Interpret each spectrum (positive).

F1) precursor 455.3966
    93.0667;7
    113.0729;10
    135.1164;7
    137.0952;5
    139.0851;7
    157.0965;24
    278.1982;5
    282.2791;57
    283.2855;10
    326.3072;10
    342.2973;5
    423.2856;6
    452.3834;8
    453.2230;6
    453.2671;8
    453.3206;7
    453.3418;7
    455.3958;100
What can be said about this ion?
Formula candidates: C25H51N4O3+ (39% of fragment height). Low-mass fragments fit 135.1164 C10H15+. Observed at 335 s.

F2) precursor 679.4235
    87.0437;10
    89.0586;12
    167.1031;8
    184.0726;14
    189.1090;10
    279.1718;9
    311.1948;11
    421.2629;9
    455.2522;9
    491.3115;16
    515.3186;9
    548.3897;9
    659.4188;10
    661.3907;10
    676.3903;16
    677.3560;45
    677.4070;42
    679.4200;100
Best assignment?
Neutral losses: HF to 659.4188. Low-mass fragments fit 87.0437 C4H7O2+. Observed at 336 s.

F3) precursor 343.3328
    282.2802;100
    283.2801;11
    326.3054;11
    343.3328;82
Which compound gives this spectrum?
Likely formula C20H42N2O2 ([M+H]+, ion C20H43N2O2+). A better scan would help confirm this. Confidence 0.76. Observed at 336 s.
Peak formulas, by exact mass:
282.2802: C18H36NO+ (loss of C2H7NO)
326.3054: C20H40NO2+ (loss of NH3)
343.3328: precursor

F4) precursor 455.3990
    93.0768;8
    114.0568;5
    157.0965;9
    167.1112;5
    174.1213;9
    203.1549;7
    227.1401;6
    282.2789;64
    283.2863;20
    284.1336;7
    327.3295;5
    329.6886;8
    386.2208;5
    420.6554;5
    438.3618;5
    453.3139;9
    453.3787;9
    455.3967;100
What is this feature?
Ion formula probably C30H51N2O+. Confidence 0.58. Observed at 337 s.
Peak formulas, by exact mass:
203.1549: C13H19N2+
282.2789: C18H36NO+
455.3967: precursor

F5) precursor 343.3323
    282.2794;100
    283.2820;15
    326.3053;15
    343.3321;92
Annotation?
Likely formula C20H42N2O2 ([M+H]+, ion C20H43N2O2+). A better scan would help confirm this. Confidence 0.76. Observed at 337 s.
Peak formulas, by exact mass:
282.2794: C18H36NO+ (loss of C2H7NO)
326.3053: C20H40NO2+ (loss of NH3)
343.3321: precursor

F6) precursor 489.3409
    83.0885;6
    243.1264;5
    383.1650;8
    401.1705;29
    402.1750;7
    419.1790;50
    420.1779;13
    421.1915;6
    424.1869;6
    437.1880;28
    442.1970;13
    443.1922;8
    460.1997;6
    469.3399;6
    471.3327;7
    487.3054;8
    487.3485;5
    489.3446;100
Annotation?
Unknown. Observed at 342 s.

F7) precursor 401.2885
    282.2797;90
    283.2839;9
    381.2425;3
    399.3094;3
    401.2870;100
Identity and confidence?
Ion formula probably C20H42NaO6+. Another ion of the same compound would help confirm this. Observed at 342 s.

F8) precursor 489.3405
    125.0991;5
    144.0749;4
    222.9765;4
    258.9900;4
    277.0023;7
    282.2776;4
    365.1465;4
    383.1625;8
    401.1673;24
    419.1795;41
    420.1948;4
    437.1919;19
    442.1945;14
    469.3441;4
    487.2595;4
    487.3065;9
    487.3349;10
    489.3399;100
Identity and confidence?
Ion formula probably C24H50NaO8+. Another ion of the same compound would help confirm this. Some main peaks are unassigned, so the spectrum may be mixed. Observed at 343 s.

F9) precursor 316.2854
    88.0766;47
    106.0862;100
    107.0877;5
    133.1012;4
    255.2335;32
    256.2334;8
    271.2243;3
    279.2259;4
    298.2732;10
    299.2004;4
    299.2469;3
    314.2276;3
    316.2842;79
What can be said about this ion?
Likely formula C18H37NO3 ([M+H]+, ion C18H38NO3+). A better scan would help confirm this. Confidence 0.87. Observed at 344 s.
Candidates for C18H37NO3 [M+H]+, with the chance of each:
0.39 N,N-bis(2-hydroxyethyl)tetradecanamide, CCCCCCCCCCCCCC(=O)N(CCO)CCO
0.61 something else
Peak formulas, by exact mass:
88.0766: C4H10NO+
106.0862: C4H12NO2+
298.2732: C18H36NO2+ (loss of H2O)
316.2842: precursor

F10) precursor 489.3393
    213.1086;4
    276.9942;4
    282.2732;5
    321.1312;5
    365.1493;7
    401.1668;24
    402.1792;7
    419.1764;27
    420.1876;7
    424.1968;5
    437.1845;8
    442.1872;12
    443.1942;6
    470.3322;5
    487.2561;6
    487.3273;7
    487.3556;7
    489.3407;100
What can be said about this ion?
The ion is C24H50NaO8+. Another ion of the same compound would help confirm this. Observed at 345 s.

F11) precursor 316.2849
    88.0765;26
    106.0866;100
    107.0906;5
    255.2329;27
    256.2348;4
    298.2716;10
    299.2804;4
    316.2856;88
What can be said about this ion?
[M+H]+ of C18H37NO3; a weak lead is N,N-bis(2-hydroxyethyl)tetradecanamide, CCCCCCCCCCCCCC(=O)N(CCO)CCO or something close to it. A better scan would help confirm this. Confidence 0.62. Observed at 346 s.
Candidates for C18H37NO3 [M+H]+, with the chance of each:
0.62 N,N-bis(2-hydroxyethyl)tetradecanamide, CCCCCCCCCCCCCC(=O)N(CCO)CCO
0.38 something else
Peak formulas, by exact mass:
88.0765: C4H10NO+
106.0866: C4H12NO2+
255.2329: C16H31O2+ (loss of C2H7NO)
316.2856: precursor

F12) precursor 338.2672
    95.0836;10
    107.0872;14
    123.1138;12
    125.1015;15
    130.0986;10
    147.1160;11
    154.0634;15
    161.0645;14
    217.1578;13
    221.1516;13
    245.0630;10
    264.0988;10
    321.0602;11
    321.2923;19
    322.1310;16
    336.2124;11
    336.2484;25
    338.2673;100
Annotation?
Ion formula probably C20H36NO3+. A better scan would help confirm this. Observed at 346 s.

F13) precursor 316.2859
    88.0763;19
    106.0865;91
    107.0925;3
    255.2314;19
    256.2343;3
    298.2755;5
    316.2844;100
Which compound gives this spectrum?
Likely formula C18H37NO3 ([M+H]+, ion C18H38NO3+). A better scan would help confirm this. Confidence 0.85. Observed at 347 s.
Candidates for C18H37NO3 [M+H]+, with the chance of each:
0.38 N,N-bis(2-hydroxyethyl)tetradecanamide, CCCCCCCCCCCCCC(=O)N(CCO)CCO
0.62 something else
Peak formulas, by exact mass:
88.0763: C4H10NO+
106.0865: C4H12NO2+
255.2314: C16H31O2+ (loss of C2H7NO)
316.2844: precursor

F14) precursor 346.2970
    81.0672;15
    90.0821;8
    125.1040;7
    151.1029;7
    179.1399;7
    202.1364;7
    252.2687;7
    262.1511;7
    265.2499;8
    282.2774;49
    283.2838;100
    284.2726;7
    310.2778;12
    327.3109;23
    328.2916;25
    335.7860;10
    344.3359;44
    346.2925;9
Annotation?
The ion is C19H40NO4+. A better scan would help confirm this. Observed at 347 s.

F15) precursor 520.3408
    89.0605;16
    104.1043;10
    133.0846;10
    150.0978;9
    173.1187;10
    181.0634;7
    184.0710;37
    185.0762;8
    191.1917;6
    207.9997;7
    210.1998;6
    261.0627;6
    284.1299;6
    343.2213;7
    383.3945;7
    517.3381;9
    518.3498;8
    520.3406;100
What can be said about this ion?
The ion is C26H51NO7P+. A better scan would help confirm this. Observed at 349 s.

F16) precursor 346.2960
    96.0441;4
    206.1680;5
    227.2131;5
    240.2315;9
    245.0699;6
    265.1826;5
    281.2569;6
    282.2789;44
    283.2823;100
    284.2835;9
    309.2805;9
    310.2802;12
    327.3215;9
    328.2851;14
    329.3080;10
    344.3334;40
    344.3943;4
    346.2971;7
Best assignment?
The ion is C19H40NO4+. A better scan would help confirm this. Observed at 349 s.

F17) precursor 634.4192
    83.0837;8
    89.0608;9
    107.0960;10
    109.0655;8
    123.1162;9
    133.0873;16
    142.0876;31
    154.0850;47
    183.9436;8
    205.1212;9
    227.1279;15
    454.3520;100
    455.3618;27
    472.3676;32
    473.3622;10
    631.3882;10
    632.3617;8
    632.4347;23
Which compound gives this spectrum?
Neutral losses: C6H10O5 to 472.3676. Low-mass fragments fit 123.1162 C9H15+. Observed at 349 s.

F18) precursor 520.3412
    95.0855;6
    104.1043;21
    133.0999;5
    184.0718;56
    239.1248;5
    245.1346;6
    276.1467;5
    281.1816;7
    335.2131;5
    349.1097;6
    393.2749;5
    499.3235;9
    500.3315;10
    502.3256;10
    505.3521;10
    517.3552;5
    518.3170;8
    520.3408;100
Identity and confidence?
The ion is C26H51NO7P+. Observed at 350 s.

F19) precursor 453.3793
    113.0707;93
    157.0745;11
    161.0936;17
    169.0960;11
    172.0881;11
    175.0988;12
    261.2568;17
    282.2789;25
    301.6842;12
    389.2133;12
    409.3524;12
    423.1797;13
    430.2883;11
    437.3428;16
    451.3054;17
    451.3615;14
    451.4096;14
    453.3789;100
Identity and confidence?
Low-mass fragments fit 113.0707 C5H9N2O+. Observed at 351 s.

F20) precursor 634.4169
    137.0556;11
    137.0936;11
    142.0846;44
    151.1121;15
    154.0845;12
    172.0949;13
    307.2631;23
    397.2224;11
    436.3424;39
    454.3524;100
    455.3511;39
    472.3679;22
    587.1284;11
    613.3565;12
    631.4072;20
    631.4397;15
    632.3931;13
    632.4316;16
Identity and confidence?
Neutral losses: C6H12O6 to 454.3524. Low-mass fragments fit 151.1121 C10H15O+. Observed at 351 s.

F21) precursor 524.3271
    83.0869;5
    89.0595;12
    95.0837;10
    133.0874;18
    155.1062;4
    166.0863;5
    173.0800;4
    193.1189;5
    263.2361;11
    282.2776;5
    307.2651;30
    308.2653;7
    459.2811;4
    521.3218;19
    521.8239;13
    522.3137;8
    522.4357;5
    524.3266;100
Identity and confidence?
Low-mass fragments fit 89.0595 C4H9O2+. Possible markers: 89.0595 (polyethylene glycol unit). Observed at 354 s.

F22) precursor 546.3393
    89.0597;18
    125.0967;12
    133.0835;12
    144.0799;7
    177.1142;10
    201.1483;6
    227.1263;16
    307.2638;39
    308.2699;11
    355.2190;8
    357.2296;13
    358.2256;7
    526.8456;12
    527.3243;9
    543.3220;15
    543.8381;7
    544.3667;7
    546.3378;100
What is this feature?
Low-mass fragments fit 125.0967 C8H13O+, 89.0597 C4H9O2+. Possible markers: 89.0597 (polyethylene glycol unit). Observed at 354 s.

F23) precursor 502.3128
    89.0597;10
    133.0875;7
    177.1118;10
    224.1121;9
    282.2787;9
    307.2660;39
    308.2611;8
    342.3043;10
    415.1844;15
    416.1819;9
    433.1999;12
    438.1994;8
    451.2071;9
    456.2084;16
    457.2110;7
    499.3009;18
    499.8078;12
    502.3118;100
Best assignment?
Ion formula probably C27H45NNaO6+. A better scan would help confirm this. Observed at 355 s.

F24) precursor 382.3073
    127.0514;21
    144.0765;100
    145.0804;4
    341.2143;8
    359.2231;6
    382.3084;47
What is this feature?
Ion formula probably C21H40N3O3+. A better scan would help confirm this. Confidence 0.81. Observed at 357 s.
Peak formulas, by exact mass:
144.0765: C5H10N3O2+
382.3084: precursor

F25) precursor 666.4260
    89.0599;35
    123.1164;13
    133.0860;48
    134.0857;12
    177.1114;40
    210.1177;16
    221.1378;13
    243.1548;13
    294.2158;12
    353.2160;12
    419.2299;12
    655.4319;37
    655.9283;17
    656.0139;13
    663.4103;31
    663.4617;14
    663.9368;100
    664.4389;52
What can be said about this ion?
Low-mass fragments fit 123.1164 C9H15+, 89.0599 C4H9O2+. Possible markers: 89.0599 (polyethylene glycol unit). Observed at 357 s.
